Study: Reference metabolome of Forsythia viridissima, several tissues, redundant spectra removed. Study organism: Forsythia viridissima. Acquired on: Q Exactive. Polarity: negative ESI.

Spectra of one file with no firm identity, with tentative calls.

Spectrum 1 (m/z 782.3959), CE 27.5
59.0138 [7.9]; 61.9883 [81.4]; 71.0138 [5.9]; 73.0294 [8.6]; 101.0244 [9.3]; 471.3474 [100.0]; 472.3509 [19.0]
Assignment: By mass alone: 101.0244 C4H5O3-, 73.0294 C3H5O2-, 71.0138 C3H3O2-, 59.0138 C2H3O2-.

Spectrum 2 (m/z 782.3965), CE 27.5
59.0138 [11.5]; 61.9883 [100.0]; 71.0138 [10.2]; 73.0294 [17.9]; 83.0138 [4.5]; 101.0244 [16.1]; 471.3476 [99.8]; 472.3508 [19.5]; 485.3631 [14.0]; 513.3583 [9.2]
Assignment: By mass alone: 101.0244 C4H5O3-, 73.0294 C3H5O2-, 71.0138 C3H3O2-, 59.0138 C2H3O2-.

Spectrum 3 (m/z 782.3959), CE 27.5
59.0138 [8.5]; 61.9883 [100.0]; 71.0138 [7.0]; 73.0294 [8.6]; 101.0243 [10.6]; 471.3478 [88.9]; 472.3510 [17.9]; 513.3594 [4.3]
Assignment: By mass alone: 101.0243 C4H5O3-, 73.0294 C3H5O2-, 71.0138 C3H3O2-, 59.0138 C2H3O2-.

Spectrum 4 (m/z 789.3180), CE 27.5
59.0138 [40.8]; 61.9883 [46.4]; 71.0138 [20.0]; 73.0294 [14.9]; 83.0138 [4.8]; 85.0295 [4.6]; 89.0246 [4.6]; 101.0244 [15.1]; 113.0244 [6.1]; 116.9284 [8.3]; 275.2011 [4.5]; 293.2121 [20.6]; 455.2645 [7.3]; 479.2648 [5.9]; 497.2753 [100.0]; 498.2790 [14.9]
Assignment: Ion formula probably C36H53O19-. Confidence 0.78.
Peaks:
59.0138 C2H3O2-
71.0138 C3H3O2-
73.0294 C3H5O2-
83.0138 C4H3O2-
85.0295 C4H5O2-
89.0246 C3H5O3-
101.0244 C4H5O3-
113.0244 C5H5O3-
293.2121 C18H29O3-
479.2648 C26H39O8-
497.2753 C26H41O9-

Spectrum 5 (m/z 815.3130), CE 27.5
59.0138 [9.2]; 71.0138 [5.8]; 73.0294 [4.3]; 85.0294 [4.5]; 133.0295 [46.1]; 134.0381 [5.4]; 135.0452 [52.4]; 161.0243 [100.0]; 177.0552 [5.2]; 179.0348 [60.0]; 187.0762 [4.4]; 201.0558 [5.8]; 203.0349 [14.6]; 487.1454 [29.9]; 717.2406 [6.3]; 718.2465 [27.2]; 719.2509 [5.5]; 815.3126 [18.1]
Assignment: Ion formula probably C41H51O17-. Confidence 0.63.
Peaks:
59.0138 C2H3O2-
71.0138 C3H3O2-
73.0294 C3H5O2-
85.0294 C4H5O2-
133.0295 C8H5O2-
135.0452 C8H7O2-
161.0243 C9H5O3-
177.0552 C10H9O3-
179.0348 C9H7O4-
187.0762 C12H11O2-
201.0558 C12H9O3-
203.0349 C11H7O4-
487.1454 C21H27O13-
717.2406 C35H41O16- (C6H10O lost)
815.3126 C41H51O17- (precursor)

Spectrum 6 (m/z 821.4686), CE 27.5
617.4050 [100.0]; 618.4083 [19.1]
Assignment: Ion C44H69O14-, likely [M-H]- of C44H70O14; structure open.

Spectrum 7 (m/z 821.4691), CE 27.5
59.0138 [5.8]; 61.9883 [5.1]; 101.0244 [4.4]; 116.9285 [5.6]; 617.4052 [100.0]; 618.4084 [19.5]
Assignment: Ion C44H69O14-, likely [M-H]- of C44H70O14; structure open.

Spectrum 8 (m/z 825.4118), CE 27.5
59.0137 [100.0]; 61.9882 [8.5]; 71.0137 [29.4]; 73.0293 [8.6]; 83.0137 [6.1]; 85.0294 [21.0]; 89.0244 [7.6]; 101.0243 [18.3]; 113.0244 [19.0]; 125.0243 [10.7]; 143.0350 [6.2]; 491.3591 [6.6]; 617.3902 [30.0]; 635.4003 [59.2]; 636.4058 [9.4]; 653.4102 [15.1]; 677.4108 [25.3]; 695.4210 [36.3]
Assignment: Ion formula probably C38H65O19-. Confidence 0.63.
Peaks:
59.0137 C2H3O2-
71.0137 C3H3O2-
73.0293 C3H5O2-
83.0137 C4H3O2-
85.0294 C4H5O2-
89.0244 C3H5O3-
101.0243 C4H5O3-
113.0244 C5H5O3-
125.0243 C6H5O3-
143.0350 C6H7O4-
491.3591 C26H51O8-
617.3902 C32H57O11-

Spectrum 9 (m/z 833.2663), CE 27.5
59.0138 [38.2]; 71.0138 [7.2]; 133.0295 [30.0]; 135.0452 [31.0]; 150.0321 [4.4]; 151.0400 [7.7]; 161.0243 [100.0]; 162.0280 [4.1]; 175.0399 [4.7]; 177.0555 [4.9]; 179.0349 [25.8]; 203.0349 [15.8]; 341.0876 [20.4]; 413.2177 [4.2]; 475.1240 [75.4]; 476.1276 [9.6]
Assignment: Ion C43H45O17-, likely [M-H]- of C43H46O17; structure open. Confidence 0.76.
Peaks:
59.0138 C2H3O2-
71.0138 C3H3O2-
133.0295 C8H5O2-
135.0452 C8H7O2-
151.0400 C8H7O3-
161.0243 C9H5O3-
175.0399 C10H7O3-
177.0555 C10H9O3-
179.0349 C9H7O4-
203.0349 C11H7O4-
341.0876 C15H17O9-
413.2177 C21H33O8-

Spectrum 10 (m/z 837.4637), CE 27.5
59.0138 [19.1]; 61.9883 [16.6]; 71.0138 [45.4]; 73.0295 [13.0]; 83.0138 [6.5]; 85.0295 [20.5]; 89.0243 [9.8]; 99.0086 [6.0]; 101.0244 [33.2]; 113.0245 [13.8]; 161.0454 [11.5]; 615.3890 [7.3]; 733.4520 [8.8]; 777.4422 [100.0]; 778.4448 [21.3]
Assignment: Composition C44H69O15-; not identified further. Confidence 1.00.
Peaks:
59.0138 C2H3O2-
71.0138 C3H3O2-
73.0295 C3H5O2-
83.0138 C4H3O2-
85.0295 C4H5O2-
89.0243 C3H5O3-
99.0086 C4H3O3-
101.0244 C4H5O3-
113.0245 C5H5O3-
161.0454 C6H9O5-

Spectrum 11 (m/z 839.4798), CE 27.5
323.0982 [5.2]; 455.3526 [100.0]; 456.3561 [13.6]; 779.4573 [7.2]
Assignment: Tentatively CC1(C)CCC2(C(=O)OC3OC(COC4OC(CO)C(O)C(O)C4O)C(O)C(O)C3O)CCC3(C)C(=CCC4C5(C)CCC(O)C(C)(C)C5CCC43C)C2C1 or a related isomer (C42H68O13, [M+CH3COO]-). Confidence 0.50.
Peaks:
323.0982 C12H19O10-
455.3526 C30H47O3-
Structure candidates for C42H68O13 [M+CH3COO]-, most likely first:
CC1(C)CCC2(C(=O)OC3OC(COC4OC(CO)C(O)C(O)C4O)C(O)C(O)C3O)CCC3(C)C(=CCC4C5(C)CCC(O)C(C)(C)C5CCC43C)C2C1 0.41
CC1(C)CC(C(=O)OC2OC(COC3OC(CO)C(O)C(O)C3O)C(O)C(O)C2O)C2CCC3(C)C(=CCC4C5(C)CCC(O)C(C)(C)C5CCC43C)C2C1 0.03
not listed 0.56

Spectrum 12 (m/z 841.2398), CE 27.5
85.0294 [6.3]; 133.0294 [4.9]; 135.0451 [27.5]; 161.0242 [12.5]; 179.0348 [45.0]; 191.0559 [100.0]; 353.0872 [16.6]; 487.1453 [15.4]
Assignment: Ion formula probably C37H45O22-. Confidence 0.85.
Peaks:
85.0294 C4H5O2-
133.0294 C8H5O2-
135.0451 C8H7O2-
161.0242 C9H5O3-
179.0348 C9H7O4-
191.0559 C7H11O6-
487.1453 C21H27O13-

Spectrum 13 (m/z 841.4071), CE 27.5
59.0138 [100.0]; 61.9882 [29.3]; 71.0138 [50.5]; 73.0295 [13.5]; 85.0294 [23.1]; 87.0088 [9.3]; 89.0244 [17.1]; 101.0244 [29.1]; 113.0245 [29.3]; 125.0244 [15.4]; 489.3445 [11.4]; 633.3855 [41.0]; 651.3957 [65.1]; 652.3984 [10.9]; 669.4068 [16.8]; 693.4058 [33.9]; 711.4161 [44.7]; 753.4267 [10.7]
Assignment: Ion formula probably C38H65O20-. Confidence 0.81.
Peaks:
59.0138 C2H3O2-
71.0138 C3H3O2-
73.0295 C3H5O2-
85.0294 C4H5O2-
87.0088 C3H3O3-
89.0244 C3H5O3-
101.0244 C4H5O3-
113.0245 C5H5O3-
125.0244 C6H5O3-
489.3445 C26H49O8-
633.3855 C32H57O12-
651.3957 C32H59O13-
669.4068 C32H61O14-

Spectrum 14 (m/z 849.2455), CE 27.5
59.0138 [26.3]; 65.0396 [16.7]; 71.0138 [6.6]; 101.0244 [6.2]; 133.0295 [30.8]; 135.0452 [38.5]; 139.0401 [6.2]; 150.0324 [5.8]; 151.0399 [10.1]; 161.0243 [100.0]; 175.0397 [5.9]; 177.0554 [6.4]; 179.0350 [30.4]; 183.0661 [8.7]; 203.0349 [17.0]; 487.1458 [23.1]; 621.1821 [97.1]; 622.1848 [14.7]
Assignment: Ion formula probably C39H45O21-. Confidence 0.76.
Peaks:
59.0138 C2H3O2-
65.0396 C5H5-
71.0138 C3H3O2-
101.0244 C4H5O3-
133.0295 C8H5O2-
135.0452 C8H7O2-
139.0401 C7H7O3-
151.0399 C8H7O3-
161.0243 C9H5O3-
175.0397 C10H7O3-
177.0554 C10H9O3-
179.0350 C9H7O4-
183.0661 C9H11O4-
203.0349 C11H7O4-
487.1458 C21H27O13-
621.1821 C29H33O15-

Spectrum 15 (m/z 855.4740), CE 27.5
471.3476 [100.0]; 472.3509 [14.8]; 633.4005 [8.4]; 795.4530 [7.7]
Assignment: Tentatively Dipsacussaponin A, CC1(C)CCC2(C(=O)OC3OC(COC4OC(CO)C(O)C(O)C4O)C(O)C(O)C3O)CCC3(C)C(=CCC4C5(C)CCC(O)C(C)(CO)C5CCC43C)C2C1 or a related isomer (C42H68O14, [M+CH3COO]-). Likely class: Prenol lipids. Confidence 0.52.
Peaks:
471.3476 C30H47O4-
633.4005 C36H57O9-
795.4530 C42H67O14- (C2H4O2 lost)
Structure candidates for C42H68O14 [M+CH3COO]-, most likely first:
CC1(C)CCC2(C(=O)OC3OC(CO)C(OC4OC(CO)C(O)C(O)C4O)C(O)C3O)C(O)CC3(C)C(=CCC4C5(C)CCC(O)C(C)(C)C5CCC43C)C2C1 0.08
CC1(C)CCC2(C(=O)OC3OC(COC4OC(CO)C(O)C(O)C4O)C(O)C(O)C3O)C(O)CC3(C)C(=CCC4C5(C)CCC(O)C(C)(C)C5CCC43C)C2C1 0.06
Dipsacussaponin A, CC1(C)CCC2(C(=O)OC3OC(COC4OC(CO)C(O)C(O)C4O)C(O)C(O)C3O)CCC3(C)C(=CCC4C5(C)CCC(O)C(C)(CO)C5CCC43C)C2C1 0.06
not listed 0.80

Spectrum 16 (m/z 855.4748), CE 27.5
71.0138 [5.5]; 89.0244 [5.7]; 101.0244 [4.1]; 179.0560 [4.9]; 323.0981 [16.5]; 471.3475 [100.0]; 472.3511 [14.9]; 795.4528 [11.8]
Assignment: Tentatively Dipsacussaponin A, CC1(C)CCC2(C(=O)OC3OC(COC4OC(CO)C(O)C(O)C4O)C(O)C(O)C3O)CCC3(C)C(=CCC4C5(C)CCC(O)C(C)(CO)C5CCC43C)C2C1 or a related isomer (C42H68O14, [M+CH3COO]-). Likely class: Prenol lipids. Confidence 0.52.
Peaks:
71.0138 C3H3O2-
89.0244 C3H5O3-
101.0244 C4H5O3-
179.0560 C6H11O6-
323.0981 C12H19O10-
471.3475 C30H47O4-
Structure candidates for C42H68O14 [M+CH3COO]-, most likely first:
CC1(C)CCC2(C(=O)OC3OC(CO)C(OC4OC(CO)C(O)C(O)C4O)C(O)C3O)C(O)CC3(C)C(=CCC4C5(C)CCC(O)C(C)(C)C5CCC43C)C2C1 0.08
CC1(C)CCC2(C(=O)OC3OC(COC4OC(CO)C(O)C(O)C4O)C(O)C(O)C3O)C(O)CC3(C)C(=CCC4C5(C)CCC(O)C(C)(C)C5CCC43C)C2C1 0.06
Dipsacussaponin A, CC1(C)CCC2(C(=O)OC3OC(COC4OC(CO)C(O)C(O)C4O)C(O)C(O)C3O)CCC3(C)C(=CCC4C5(C)CCC(O)C(C)(CO)C5CCC43C)C2C1 0.06
not listed 0.80

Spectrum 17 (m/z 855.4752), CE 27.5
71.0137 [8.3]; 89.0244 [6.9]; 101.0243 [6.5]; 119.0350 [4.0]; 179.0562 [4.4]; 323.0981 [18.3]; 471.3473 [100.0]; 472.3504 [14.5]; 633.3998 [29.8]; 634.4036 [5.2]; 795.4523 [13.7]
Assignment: Composition C44H71O16-; not identified further.

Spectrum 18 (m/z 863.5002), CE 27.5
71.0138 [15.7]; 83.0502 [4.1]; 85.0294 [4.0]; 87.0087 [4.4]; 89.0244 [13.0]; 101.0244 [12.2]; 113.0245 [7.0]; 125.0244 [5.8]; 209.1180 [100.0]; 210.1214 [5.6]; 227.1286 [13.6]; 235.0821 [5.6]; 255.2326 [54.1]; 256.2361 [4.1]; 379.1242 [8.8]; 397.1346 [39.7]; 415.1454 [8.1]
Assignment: Ion formula probably C43H75O17-. Confidence 0.62.
Peaks:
71.0138 C3H3O2-
83.0502 C5H7O-
85.0294 C4H5O2-
87.0087 C3H3O3-
89.0244 C3H5O3-
101.0244 C4H5O3-
113.0245 C5H5O3-
125.0244 C6H5O3-
209.1180 C12H17O3-
227.1286 C12H19O4-
235.0821 C9H15O7-
255.2326 C16H31O2-
379.1242 C15H23O11-
415.1454 C15H27O13-

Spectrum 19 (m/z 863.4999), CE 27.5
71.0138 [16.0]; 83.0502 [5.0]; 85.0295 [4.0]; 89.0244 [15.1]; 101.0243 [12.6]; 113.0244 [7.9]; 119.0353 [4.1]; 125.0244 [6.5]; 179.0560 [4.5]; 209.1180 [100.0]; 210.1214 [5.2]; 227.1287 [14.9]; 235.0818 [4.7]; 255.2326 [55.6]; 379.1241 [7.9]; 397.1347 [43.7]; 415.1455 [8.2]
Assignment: Ion formula probably C43H75O17-. Confidence 0.62.
Peaks:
71.0138 C3H3O2-
83.0502 C5H7O-
85.0295 C4H5O2-
89.0244 C3H5O3-
101.0243 C4H5O3-
113.0244 C5H5O3-
119.0353 C4H7O4-
125.0244 C6H5O3-
179.0560 C6H11O6-
209.1180 C12H17O3-
227.1287 C12H19O4-
255.2326 C16H31O2-
397.1347 C15H25O12-
415.1455 C15H27O13-

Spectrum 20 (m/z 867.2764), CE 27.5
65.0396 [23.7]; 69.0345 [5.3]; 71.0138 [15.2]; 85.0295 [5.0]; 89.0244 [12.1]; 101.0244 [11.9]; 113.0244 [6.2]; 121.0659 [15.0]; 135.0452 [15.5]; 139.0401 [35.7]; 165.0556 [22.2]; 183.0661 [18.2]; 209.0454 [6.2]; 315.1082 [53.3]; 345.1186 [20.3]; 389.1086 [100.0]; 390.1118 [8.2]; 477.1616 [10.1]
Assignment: By mass alone: 139.0401 C7H7O3-, 121.0659 C8H9O-, 113.0244 C5H5O3-, 101.0244 C4H5O3-, 89.0244 C3H5O3-, 71.0138 C3H3O2-, 69.0345 C4H5O-, 65.0396 C5H5-.

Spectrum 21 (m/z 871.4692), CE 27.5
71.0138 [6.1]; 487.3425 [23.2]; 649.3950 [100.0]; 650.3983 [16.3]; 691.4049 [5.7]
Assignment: Composition C44H71O17-; not identified further.

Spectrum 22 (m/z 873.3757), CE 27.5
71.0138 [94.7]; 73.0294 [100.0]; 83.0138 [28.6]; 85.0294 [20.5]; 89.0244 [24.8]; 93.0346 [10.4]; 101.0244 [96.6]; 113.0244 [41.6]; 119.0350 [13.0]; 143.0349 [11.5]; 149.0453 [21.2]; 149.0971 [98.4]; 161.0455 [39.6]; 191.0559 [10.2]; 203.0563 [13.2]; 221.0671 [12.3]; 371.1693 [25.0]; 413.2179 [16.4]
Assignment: Ion formula probably C41H61O20-. Confidence 0.78.
Peaks:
71.0138 C3H3O2-
73.0294 C3H5O2-
83.0138 C4H3O2-
85.0294 C4H5O2-
89.0244 C3H5O3-
93.0346 C6H5O-
101.0244 C4H5O3-
113.0244 C5H5O3-
119.0350 C4H7O4-
143.0349 C6H7O4-
149.0453 C5H9O5-
149.0971 C10H13O-
161.0455 C6H9O5-
191.0559 C7H11O6-
203.0563 C8H11O6-
221.0671 C8H13O7-
413.2179 C21H33O8-

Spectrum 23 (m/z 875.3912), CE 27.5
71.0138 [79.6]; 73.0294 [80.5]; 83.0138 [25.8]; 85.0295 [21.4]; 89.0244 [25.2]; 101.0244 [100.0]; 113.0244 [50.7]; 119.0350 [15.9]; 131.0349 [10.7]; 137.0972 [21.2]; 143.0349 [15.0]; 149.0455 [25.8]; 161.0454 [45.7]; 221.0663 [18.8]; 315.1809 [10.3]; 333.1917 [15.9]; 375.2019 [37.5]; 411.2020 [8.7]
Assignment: Ion formula probably C41H63O20-. Confidence 0.56.
Peaks:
71.0138 C3H3O2-
73.0294 C3H5O2-
83.0138 C4H3O2-
85.0295 C4H5O2-
89.0244 C3H5O3-
101.0244 C4H5O3-
113.0244 C5H5O3-
119.0350 C4H7O4-
131.0349 C5H7O4-
137.0972 C9H13O-
143.0349 C6H7O4-
149.0455 C5H9O5-
161.0454 C6H9O5-
221.0663 C8H13O7-
333.1917 C16H29O7-
411.2020 C21H31O8-

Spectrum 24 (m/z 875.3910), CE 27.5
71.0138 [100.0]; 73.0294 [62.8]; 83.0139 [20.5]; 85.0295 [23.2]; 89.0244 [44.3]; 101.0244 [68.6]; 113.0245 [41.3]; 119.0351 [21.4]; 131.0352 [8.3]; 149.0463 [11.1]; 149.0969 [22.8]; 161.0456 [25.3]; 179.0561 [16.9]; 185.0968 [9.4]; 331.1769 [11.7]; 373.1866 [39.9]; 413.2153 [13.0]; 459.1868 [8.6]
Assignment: Ion formula probably C41H63O20-. Confidence 0.56.
Peaks:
71.0138 C3H3O2-
73.0294 C3H5O2-
83.0139 C4H3O2-
85.0295 C4H5O2-
89.0244 C3H5O3-
101.0244 C4H5O3-
113.0245 C5H5O3-
119.0351 C4H7O4-
131.0352 C5H7O4-
149.0463 C5H9O5-
149.0969 C10H13O-
161.0456 C6H9O5-
179.0561 C6H11O6-
185.0968 C13H13O-
331.1769 C16H27O7-
373.1866 C18H29O8-
459.1868 C21H31O11-

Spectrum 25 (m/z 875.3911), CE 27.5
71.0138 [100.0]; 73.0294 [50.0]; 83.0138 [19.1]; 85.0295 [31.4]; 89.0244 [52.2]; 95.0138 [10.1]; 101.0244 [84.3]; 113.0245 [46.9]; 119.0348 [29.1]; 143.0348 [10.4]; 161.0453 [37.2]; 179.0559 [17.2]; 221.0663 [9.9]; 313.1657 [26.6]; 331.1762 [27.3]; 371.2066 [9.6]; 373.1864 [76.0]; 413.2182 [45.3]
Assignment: Ion formula probably C41H63O20-. Confidence 0.56.
Peaks:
71.0138 C3H3O2-
73.0294 C3H5O2-
83.0138 C4H3O2-
85.0295 C4H5O2-
89.0244 C3H5O3-
95.0138 C5H3O2-
101.0244 C4H5O3-
113.0245 C5H5O3-
119.0348 C4H7O4-
143.0348 C6H7O4-
161.0453 C6H9O5-
179.0559 C6H11O6-
221.0663 C8H13O7-
313.1657 C16H25O6-
331.1762 C16H27O7-
413.2182 C21H33O8-
